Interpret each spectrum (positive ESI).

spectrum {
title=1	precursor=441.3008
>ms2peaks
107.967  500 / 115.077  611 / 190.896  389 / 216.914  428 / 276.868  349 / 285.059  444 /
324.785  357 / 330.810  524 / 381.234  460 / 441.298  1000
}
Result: Ion formula probably C26H42NaO4+. This ion alone may not settle the call. Some main peaks are unassigned, so the spectrum may be mixed. RT = 9.1 min

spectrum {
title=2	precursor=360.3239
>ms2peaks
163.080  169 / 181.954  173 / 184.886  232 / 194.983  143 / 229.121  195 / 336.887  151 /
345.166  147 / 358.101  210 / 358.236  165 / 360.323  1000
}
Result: Composition C22H43NNaO+; not identified further. This ion alone may not settle the call. Some main peaks are unassigned, so the spectrum may be mixed. RT = 8.7 min

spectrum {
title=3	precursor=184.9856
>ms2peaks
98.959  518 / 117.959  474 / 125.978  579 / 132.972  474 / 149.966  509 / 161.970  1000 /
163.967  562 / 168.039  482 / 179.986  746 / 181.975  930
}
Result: Reads as inorganic or metal-containing ion. This scan alone may not settle the call. Estimated probability 0.78. RT = 8.9 min

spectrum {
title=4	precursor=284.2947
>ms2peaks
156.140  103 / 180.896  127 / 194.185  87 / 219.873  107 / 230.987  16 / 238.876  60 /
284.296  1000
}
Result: Ion formula probably C18H38NO+. RT = 8.0 min

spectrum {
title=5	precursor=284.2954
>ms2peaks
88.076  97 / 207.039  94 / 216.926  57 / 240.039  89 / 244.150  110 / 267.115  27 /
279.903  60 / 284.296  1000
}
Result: Ion formula probably C18H38NO+. RT = 8.1 min

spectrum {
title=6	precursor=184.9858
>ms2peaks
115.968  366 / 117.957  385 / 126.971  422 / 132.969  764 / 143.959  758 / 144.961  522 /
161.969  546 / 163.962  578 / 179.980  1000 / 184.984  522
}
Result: Reads as inorganic or metal-containing ion. This scan alone may not settle the call. Estimated probability 0.78. RT = 8.9 min

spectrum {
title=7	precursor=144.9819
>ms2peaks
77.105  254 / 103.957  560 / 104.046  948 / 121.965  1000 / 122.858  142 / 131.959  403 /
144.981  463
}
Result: Reads as inorganic or metal-containing ion. This scan alone may not settle the call. Estimated probability 0.73. RT = 8.9 min

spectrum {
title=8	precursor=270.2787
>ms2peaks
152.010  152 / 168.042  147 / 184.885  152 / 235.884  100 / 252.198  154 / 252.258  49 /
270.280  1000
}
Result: Ion formula probably C17H36NO+. This scan alone may not settle the call. RT = 8.5 min

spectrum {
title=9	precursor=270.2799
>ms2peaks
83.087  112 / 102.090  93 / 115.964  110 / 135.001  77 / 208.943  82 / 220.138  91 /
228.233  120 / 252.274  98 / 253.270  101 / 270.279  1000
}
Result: Ion formula probably C17H36NO+. RT = 7.6 min

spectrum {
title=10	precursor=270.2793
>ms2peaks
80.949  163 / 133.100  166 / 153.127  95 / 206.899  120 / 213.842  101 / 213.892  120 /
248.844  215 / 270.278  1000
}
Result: Ion formula probably C17H36NO+. This scan alone may not settle the call. RT = 7.9 min

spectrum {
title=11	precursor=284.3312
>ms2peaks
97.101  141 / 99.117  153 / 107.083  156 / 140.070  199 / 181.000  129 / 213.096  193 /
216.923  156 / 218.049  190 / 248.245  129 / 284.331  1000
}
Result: No confident match or formula. RT = 7.4 min

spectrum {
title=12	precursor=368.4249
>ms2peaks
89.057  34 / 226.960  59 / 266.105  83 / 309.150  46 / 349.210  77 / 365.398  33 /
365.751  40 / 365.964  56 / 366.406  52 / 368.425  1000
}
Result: Ion formula probably C25H54N+. RT = 8.1 min

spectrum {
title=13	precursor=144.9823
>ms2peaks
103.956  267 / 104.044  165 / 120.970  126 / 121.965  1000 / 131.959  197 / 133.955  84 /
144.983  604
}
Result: Probably not a sample metabolite as such: iron adduct ion, FeC3H7NO2+. This scan alone may not settle the call. Estimated probability 0.93. RT = 9.1 min

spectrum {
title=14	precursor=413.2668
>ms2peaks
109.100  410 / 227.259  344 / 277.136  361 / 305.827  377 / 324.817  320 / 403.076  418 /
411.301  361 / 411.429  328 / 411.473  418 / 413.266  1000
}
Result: Composition C24H38NaO4+; not identified further. This scan alone may not settle the call. Some main peaks are unassigned, so the spectrum may be mixed. RT = 8.8 min

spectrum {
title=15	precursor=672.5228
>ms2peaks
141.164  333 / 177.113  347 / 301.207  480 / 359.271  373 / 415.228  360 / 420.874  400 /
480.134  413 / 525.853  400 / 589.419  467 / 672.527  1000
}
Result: Ion formula probably C34H74NO11+. This scan alone may not settle the call. Some main peaks are unassigned, so the spectrum may be mixed. RT = 7.5 min

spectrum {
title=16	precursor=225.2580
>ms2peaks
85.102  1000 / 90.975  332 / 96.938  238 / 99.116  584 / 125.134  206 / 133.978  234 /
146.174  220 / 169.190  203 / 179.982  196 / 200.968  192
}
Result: Ion formula probably C16H33+. Some main peaks are unassigned, so the spectrum may be mixed. RT = 8.3 min

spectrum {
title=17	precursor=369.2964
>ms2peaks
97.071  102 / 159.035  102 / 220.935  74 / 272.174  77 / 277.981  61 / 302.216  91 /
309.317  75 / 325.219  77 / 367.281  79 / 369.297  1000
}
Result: Composition C20H42NaO4+; not identified further. This ion alone may not settle the call. RT = 7.7 min

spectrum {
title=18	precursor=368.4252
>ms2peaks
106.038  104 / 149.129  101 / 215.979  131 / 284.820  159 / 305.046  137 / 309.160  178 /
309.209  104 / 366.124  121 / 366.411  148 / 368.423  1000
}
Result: Ion formula probably C25H54N+. RT = 8.5 min

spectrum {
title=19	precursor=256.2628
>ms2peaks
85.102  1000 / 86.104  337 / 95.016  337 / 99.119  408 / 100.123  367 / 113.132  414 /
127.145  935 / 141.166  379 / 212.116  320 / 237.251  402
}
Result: Ion formula probably C16H34NO+. This scan alone may not settle the call. Some main peaks are unassigned, so the spectrum may be mixed. RT = 7.6 min

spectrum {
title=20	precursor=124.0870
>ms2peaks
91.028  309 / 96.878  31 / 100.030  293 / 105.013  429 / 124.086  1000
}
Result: Ion formula probably C6H10N3+. This scan alone may not settle the call. RT = 7.6 min

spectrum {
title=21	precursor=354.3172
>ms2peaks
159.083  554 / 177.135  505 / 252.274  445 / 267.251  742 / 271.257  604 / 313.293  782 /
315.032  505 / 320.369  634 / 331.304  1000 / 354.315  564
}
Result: No annotation. RT = 8.4 min

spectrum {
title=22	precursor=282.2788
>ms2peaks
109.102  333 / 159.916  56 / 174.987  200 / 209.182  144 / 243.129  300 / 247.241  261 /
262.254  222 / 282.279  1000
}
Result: Ion formula probably C18H36NO+. RT = 7.7 min

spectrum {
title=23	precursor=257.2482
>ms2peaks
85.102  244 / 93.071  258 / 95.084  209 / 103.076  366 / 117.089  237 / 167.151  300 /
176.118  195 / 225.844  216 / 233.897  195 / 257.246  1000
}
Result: Likely formula C16H32O2 ([M+H]+, ion C16H33O2+). RT = 7.9 min

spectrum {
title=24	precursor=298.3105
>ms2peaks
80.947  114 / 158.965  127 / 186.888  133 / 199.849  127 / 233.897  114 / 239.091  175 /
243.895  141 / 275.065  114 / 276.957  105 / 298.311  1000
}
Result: Ion formula probably C19H40NO+. RT = 8.6 min

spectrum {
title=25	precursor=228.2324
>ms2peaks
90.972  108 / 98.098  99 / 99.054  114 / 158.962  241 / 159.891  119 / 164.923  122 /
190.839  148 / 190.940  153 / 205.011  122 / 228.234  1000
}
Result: Ion formula probably C14H30NO+. This scan alone may not settle the call. RT = 7.5 min

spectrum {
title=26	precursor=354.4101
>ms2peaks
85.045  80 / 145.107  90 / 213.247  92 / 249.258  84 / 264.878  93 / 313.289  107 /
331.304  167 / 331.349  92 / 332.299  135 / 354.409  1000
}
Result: Unknown. RT = 7.5 min

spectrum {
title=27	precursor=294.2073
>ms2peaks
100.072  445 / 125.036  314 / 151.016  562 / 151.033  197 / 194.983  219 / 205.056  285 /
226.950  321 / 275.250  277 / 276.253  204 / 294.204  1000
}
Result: Ion formula probably C17H28NO3+. Some main peaks are unassigned, so the spectrum may be mixed. RT = 8.1 min

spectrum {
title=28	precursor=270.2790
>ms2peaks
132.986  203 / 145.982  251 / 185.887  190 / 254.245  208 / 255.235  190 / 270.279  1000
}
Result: Ion formula probably C17H36NO+. RT = 8.6 min

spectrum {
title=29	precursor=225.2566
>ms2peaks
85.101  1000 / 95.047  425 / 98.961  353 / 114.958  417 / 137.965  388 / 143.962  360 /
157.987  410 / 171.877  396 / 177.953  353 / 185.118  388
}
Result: Ion formula probably C16H33+. This scan alone may not settle the call. Some main peaks are unassigned, so the spectrum may be mixed. RT = 8.3 min

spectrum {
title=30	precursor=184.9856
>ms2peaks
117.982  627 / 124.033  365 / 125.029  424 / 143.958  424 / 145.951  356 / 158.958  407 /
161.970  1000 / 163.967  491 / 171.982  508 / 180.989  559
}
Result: Reads as inorganic or metal-containing ion. This scan alone may not settle the call. Estimated probability 0.78. RT = 8.6 min

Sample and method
Organism listed for the study: Homo sapiens
Acquired on: maXis
Sample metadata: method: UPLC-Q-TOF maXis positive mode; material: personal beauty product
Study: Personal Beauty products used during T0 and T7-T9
